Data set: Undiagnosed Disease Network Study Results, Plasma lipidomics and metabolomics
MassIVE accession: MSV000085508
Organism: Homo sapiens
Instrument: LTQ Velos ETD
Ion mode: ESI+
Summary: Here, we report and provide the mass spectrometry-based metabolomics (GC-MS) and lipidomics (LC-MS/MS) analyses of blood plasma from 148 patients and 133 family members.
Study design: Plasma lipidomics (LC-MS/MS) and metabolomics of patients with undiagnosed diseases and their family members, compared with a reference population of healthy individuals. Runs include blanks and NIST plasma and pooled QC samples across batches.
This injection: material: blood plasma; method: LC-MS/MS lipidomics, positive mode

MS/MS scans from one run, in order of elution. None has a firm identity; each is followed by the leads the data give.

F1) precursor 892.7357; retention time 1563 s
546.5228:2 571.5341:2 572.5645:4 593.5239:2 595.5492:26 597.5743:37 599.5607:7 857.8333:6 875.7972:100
Best ion formula, uncertain: C57H98NO6+. Some main peaks are unassigned, so the spectrum may be mixed.

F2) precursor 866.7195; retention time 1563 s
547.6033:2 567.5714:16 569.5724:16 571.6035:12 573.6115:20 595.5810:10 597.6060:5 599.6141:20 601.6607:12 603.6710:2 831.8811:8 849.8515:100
Best ion formula, uncertain: C55H96NO6+. Some main peaks are unassigned, so the spectrum may be mixed.

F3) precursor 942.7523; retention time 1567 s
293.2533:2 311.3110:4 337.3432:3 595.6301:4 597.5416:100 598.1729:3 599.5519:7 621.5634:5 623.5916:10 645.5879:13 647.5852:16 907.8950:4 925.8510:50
Likely formula C61H96O6 ([M+NH4]+, ion C61H100NO6+). Likely class: Glycerolipids. A better scan would help confirm this. (p = 0.83).
Peak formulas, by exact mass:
597.5416 C37H73O5+
599.5519 C44H71+
647.5852 C41H77NO4+•

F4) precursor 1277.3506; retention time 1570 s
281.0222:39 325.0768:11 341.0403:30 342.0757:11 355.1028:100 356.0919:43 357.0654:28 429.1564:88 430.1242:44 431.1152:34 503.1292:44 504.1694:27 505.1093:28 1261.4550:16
Reads as siloxane background ion. A better scan would help confirm this. (p = 0.93)

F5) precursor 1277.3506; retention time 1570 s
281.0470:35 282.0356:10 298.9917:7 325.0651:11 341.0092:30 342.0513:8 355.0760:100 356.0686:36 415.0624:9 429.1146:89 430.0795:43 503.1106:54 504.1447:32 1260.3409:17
Reads as siloxane background ion. A better scan would help confirm this. (p = 0.93)

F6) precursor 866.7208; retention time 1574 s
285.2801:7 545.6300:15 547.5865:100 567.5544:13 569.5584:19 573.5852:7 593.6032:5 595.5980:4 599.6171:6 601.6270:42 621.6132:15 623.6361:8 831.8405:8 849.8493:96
Best ion formula, uncertain: C55H96NO6+.

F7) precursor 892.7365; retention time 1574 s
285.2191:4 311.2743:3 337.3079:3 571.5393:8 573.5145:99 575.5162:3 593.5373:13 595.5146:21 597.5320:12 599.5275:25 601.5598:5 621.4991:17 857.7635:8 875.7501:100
Best ion formula, uncertain: C57H98NO6+.

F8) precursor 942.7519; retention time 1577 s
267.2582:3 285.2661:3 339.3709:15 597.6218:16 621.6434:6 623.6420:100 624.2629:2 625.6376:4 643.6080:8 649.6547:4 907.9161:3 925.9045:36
The ion is C61H100NO6+. A better scan would help confirm this.

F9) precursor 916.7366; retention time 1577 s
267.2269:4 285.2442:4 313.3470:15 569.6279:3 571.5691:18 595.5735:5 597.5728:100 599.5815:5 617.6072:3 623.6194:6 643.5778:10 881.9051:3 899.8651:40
Best ion formula, uncertain: C59H98NO6+.

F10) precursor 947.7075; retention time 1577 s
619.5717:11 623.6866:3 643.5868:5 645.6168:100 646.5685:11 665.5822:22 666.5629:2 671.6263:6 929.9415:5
Likely formula C61H96O6 ([M+Na]+, ion C61H96NaO6+). Likely class: Glycerolipids. A better scan would help confirm this. (p = 0.85).
Peak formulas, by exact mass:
643.5868 C39H79O6+
646.5685 C45H74O2+•
665.5822 C43H78NaO3+

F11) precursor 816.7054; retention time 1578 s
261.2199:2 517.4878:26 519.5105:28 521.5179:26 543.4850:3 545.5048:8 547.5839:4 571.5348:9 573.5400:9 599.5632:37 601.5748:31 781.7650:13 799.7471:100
Best ion formula, uncertain: C51H94NO6+.

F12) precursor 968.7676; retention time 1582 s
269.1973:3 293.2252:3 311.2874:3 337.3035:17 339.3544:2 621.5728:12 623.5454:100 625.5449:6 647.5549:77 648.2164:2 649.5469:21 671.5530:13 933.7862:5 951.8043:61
Best ion formula, uncertain: C63H102NO6+. A better scan would help confirm this. (p = 0.75).
Peak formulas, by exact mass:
647.5549 C48H71+

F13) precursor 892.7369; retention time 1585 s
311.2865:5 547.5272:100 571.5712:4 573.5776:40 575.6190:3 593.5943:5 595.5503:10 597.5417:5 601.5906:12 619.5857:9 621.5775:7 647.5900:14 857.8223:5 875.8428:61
Best ion formula, uncertain: C57H98NO6+.

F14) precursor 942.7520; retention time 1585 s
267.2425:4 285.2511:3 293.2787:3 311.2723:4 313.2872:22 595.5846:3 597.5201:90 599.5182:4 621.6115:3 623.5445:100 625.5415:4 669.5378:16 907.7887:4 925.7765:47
Best ion formula, uncertain: C61H100NO6+.

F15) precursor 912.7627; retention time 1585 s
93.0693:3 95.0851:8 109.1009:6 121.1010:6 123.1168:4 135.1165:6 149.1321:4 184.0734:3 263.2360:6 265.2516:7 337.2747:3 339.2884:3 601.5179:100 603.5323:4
Best ion formula, uncertain: C57H102NO7+.
Peak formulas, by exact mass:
95.0851 C7H11+
109.1009 C8H13+
121.1010 C9H13+
123.1168 C9H15+
135.1165 C10H15+
263.2360 C18H31O+
265.2516 C18H33O+
601.5179 C39H69O4+

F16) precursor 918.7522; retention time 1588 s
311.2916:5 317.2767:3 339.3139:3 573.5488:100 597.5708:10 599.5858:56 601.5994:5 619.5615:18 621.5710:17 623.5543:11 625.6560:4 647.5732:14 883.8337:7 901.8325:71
Best ion formula, uncertain: C59H100NO6+. Likely class: Glycerolipids. (p = 0.89).
Peak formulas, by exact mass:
573.5488 C38H71NO2+•
623.5543 C46H71+
647.5732 C45H75O2+

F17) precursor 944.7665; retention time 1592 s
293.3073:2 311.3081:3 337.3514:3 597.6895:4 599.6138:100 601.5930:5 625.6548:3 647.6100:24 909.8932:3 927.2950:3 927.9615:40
Best ion formula, uncertain: C61H102NO6+. (p = 0.83).
Peak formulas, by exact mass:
599.6138 C42H79O+
601.5930 C41H77O2+
647.6100 C46H79O+

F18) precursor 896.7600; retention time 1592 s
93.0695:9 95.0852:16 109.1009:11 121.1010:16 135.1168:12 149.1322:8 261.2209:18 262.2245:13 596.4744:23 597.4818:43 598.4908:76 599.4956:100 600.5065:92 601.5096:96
Best ion formula, uncertain: C57H100NO6+. What was isolated is the M+2 isotope of that ion.

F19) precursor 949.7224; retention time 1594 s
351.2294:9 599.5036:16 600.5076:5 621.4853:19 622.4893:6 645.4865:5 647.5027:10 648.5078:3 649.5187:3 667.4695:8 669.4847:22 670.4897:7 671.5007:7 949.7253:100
Best ion formula, uncertain: C61H98NaO6+.
Peak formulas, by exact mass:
351.2294 C22H32NaO2+
599.5036 C39H67O4+
647.5027 C43H67O4+
649.5187 C43H69O4+
949.7253 C61H98NaO6+ (precursor)

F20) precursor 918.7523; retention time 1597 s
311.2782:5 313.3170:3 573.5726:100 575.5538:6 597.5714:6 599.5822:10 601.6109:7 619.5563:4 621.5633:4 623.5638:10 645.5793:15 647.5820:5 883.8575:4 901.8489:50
Best ion formula, uncertain: C59H100NO6+. A better scan would help confirm this.

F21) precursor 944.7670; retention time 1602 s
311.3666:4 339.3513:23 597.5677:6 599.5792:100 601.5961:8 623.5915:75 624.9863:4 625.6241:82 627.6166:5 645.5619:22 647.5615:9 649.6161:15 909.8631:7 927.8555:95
Best ion formula, uncertain: C61H102NO6+.

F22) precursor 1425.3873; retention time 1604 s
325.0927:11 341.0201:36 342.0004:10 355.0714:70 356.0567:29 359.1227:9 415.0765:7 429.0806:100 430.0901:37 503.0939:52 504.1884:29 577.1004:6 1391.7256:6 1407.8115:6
Reads as siloxane background ion. A better scan would help confirm this. (p = 0.93)

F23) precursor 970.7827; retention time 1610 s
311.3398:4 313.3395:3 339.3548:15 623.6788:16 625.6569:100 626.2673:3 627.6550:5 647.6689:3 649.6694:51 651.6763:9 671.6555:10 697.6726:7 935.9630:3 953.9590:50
Best ion formula, uncertain: C63H104NO6+.

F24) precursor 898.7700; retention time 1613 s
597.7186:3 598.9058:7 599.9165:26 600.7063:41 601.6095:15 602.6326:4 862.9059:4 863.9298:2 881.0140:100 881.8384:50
Best ion formula, uncertain: C57H102NO6+. What was isolated is the M+2 isotope of that ion.

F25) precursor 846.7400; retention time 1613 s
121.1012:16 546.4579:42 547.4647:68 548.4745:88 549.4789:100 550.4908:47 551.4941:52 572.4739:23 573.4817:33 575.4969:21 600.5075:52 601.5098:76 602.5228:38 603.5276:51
Best ion formula, uncertain: C53H98NO6+. What was isolated is the M+2 isotope of that ion.

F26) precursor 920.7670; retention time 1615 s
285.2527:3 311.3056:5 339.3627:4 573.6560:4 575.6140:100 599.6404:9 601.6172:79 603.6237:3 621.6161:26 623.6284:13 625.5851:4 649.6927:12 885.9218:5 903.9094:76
Likely formula C59H98O6 ([M+NH4]+, ion C59H102NO6+).

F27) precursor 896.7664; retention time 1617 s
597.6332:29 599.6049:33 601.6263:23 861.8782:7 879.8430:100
Best ion formula, uncertain: C57H102NO6+. Some main peaks are unassigned, so the spectrum may be mixed.

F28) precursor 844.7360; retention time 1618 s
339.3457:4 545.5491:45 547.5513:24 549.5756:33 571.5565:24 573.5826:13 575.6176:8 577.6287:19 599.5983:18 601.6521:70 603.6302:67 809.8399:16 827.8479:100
Best ion formula, uncertain: C53H98NO6+.

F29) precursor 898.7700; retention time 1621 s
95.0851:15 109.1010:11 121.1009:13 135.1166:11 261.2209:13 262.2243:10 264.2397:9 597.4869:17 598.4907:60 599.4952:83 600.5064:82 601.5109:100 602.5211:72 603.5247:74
The ion is C57H102NO6+. What was isolated is the M+2 isotope of that ion.
